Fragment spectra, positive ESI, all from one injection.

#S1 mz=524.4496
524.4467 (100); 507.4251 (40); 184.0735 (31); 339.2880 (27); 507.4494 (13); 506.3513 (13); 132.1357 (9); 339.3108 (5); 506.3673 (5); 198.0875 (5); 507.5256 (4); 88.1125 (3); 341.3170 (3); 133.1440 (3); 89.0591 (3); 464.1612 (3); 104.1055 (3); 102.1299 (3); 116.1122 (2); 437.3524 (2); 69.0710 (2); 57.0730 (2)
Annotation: Neutral losses: NH3 to 507.4251. Low-mass fragments fit 133.1440 C5H17N4+, 89.0591 C4H9O2+, 88.1125 C5H14N+. Elutes at 3.5 min.

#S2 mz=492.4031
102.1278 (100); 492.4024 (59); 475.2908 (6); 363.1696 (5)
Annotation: Tentative composition C30H54NO4+. A better scan would help confirm this. Confidence 0.78. Elutes at 3.5 min.

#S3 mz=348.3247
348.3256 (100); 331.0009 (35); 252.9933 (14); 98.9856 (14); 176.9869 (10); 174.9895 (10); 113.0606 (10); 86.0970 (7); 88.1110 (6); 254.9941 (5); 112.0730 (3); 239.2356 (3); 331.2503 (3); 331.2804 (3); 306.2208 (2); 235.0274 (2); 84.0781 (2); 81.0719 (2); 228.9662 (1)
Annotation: Low-mass fragments fit 113.0606 C6H9O2+, 88.1110 C5H14N+, 86.0970 C5H12N+. Elutes at 3.6 min.

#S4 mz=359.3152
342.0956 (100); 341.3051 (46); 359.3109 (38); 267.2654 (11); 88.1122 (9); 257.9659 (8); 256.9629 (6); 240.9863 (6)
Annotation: Ion formula C21H43O4+; adduct and structure open. Elutes at 3.6 min.

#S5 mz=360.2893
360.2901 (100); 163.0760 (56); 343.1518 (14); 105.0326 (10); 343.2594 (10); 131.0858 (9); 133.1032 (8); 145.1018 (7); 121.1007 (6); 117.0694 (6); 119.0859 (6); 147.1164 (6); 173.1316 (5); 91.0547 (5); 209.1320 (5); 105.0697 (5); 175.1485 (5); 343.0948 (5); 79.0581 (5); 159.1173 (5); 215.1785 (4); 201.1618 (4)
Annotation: Tentative composition C23H38NO2+. A better scan would help confirm this. Confidence 0.75. Elutes at 3.8 min.
Peaks: 360.2901 = precursor; 215.1785 = C16H23+; 175.1485 = C13H19+; 173.1316 = C13H17+; 163.0760 = C10H11O2+; 159.1173 = C12H15+; 147.1164 = C11H15+; 145.1018 = C11H13+; 131.0858 = C10H11+; 121.1007 = C9H13+; 119.0859 = C9H11+; 117.0694 = C9H9+; 105.0697 = C8H9+; 105.0326 = C7H5O+; 91.0547 = C7H7+

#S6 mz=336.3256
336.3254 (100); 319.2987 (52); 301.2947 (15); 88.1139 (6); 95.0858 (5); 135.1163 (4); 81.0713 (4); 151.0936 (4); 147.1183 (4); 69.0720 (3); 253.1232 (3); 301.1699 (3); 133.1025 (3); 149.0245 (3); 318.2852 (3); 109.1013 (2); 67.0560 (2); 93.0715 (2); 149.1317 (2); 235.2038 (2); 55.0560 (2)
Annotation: Ion formula C22H42NO+; adduct and structure open. A better scan would help confirm this. Confidence 0.96. Elutes at 3.8 min.
Peaks: 336.3254 = precursor; 319.2987 = C22H39O+ (loss of NH3); 149.1317 = C11H17+; 135.1163 = C10H15+; 109.1013 = C8H13+; 95.0858 = C7H11+

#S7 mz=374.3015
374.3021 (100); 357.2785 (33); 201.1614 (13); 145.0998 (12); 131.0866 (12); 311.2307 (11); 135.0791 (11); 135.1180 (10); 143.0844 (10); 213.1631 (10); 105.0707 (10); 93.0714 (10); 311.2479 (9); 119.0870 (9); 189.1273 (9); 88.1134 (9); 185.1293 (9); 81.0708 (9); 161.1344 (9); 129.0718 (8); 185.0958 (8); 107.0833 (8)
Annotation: Low-mass fragments fit 105.0707 C8H9+, 81.0708 C6H9+. Elutes at 4.2 min.

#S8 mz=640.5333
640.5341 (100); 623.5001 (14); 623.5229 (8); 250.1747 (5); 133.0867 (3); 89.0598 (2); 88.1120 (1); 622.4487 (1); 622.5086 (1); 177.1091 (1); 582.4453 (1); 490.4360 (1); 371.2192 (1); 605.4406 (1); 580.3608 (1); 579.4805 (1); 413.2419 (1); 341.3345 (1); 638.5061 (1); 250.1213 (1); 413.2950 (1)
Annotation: Tentative composition C34H74NO9+. Elutes at 4.2 min.

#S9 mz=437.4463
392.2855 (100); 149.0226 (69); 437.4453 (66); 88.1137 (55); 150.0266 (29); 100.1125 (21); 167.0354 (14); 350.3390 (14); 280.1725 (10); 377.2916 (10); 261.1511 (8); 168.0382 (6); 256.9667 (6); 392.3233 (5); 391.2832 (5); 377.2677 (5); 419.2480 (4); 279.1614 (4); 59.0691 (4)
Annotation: Tentative composition C28H57N2O+. A better scan would help confirm this. Elutes at 4.4 min.

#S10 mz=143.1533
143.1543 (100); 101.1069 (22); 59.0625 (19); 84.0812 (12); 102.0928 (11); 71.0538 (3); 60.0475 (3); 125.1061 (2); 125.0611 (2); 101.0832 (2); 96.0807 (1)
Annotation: C8H19N2+; most likely C8H18N2 as [M+H]+. No structure assigned. Elutes at 4.5 min.

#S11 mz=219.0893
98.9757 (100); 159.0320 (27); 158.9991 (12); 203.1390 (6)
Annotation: Likely metal adduct ion. Confidence 0.71. Elutes at 4.5 min.

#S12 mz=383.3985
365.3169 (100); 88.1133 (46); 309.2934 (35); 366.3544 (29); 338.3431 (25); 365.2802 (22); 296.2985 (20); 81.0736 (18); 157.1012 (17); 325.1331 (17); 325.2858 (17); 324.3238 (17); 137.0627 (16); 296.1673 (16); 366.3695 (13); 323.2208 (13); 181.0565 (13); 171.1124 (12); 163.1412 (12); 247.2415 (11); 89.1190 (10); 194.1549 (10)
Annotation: Neutral losses: C2H7N to 338.3431. Low-mass fragments fit 157.1012 C12H13+. Elutes at 4.5 min.

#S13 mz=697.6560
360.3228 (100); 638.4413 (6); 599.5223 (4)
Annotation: Tentative composition C44H86N2NaO2+. Confidence 0.89. Elutes at 4.5 min.
Peaks: 360.3228 = C22H43NNaO+

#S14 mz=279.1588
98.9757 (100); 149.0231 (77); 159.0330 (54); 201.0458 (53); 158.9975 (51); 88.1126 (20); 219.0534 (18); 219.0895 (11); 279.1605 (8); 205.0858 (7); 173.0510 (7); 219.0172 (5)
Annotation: Likely calcium adduct ion: CaC10H27N2O4+. Confidence 0.73. Elutes at 4.6 min.

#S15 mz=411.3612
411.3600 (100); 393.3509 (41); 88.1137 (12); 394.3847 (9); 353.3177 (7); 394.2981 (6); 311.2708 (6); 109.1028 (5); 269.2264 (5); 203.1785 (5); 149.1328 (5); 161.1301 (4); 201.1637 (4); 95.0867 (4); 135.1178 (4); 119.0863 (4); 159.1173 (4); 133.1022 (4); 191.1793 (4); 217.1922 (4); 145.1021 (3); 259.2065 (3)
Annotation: Tentative composition C29H47O+. Confidence 0.89. Elutes at 4.7 min.
Peaks: 411.3600 = precursor; 393.3509 = C29H45+ (loss of H2O); 269.2264 = C20H29+; 259.2065 = C18H27O+; 203.1785 = C15H23+; 201.1637 = C15H21+; 191.1793 = C14H23+; 159.1173 = C12H15+; 149.1328 = C11H17+; 145.1021 = C11H13+; 135.1178 = C10H15+; 119.0863 = C9H11+
Chance of each structure for C29H46O [M+H]+: Stigmasta-7,22E,25-trien-3beta-ol, C=C(C)C(C=CC(C)C1CCC2C3=CCC4CC(O)CCC4(C)C3CCC21C)CC, p=0.05; CCC(CCC(C)C1CCC2C3=CC=C4CC(O)CCC4(C)C3CCC21C)=C(C)C, p=0.04; 4alpha-methyl-5alpha-ergosta-8,14,24(28)-trien-3beta-ol, C=C(CCC(C)C1CC=C2C3=C(CCC21C)C1(C)CCC(O)C(C)C1CC3)C(C)C, p=0.04; something else, p=0.87

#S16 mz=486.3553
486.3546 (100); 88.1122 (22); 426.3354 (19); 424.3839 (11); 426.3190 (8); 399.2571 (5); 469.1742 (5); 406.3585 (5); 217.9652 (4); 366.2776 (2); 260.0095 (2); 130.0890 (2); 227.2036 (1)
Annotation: Tentative composition C28H49NNaO4+. This ion alone may not settle the call. Confidence 0.72. Elutes at 4.7 min.
Peaks: 486.3546 = precursor; 88.1122 = C5H14N+

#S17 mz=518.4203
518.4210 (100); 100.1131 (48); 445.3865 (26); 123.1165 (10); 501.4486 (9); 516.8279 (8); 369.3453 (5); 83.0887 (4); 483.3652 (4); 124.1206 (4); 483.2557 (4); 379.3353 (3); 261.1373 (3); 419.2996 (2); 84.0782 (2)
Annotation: Low-mass fragments fit 123.1165 C9H15+, 100.1131 C6H14N+. Elutes at 4.7 min.

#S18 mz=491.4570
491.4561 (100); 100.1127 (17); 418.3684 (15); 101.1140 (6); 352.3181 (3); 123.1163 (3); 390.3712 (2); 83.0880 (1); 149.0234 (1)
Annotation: Tentatively CCCCCCCCCCCCCCCCCCC1CC(=O)N(C2CC(C)(C)NC(C)(C)C2)C1=O or a related isomer (C31H58N2O2, [M+H]+). Confidence 0.70. Elutes at 4.7 min.
Peaks: 491.4561 = precursor; 418.3684 = C27H48NO2+ (loss of C4H11N); 390.3712 = C26H48NO+; 123.1163 = C9H15+; 100.1127 = C6H14N+
Chance of each structure for C31H58N2O2 [M+H]+: CCCCCCCCCCCCCCCCCCC1CC(=O)N(C2CC(C)(C)NC(C)(C)C2)C1=O, p=0.70; something else, p=0.30

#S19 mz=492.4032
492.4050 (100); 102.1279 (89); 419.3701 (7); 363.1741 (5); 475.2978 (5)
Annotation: Tentative composition C30H54NO4+. A better scan would help confirm this. Confidence 0.79. Elutes at 4.7 min.

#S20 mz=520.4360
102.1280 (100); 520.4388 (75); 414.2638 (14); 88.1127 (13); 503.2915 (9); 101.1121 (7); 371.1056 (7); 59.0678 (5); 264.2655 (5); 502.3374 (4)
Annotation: Formula candidates: C32H58NO4+ (score 0.09, explains 28%). Low-mass fragments fit 102.1280 C6H16N+, 88.1127 C5H14N+. Elutes at 4.7 min.

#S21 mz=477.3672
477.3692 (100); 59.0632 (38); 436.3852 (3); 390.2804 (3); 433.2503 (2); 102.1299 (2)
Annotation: Ion formula C28H49N2O4+; adduct and structure open. This ion alone may not settle the call. Elutes at 4.8 min.

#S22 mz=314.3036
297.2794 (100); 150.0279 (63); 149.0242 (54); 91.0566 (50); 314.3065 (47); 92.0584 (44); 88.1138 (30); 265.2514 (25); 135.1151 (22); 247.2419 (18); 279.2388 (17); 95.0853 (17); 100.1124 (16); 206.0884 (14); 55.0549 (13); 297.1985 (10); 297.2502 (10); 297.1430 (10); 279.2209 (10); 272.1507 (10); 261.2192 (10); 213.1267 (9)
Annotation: Ion formula C19H40NO2+; adduct and structure open. Elutes at 4.9 min.

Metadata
Organism or sample type: Mus musculus
Study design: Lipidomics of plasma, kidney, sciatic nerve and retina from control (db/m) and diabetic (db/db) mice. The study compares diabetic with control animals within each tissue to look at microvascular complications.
Enos background: +/+
Genotype: db/m
Material: sciatic nerve
Health: control
Dataset: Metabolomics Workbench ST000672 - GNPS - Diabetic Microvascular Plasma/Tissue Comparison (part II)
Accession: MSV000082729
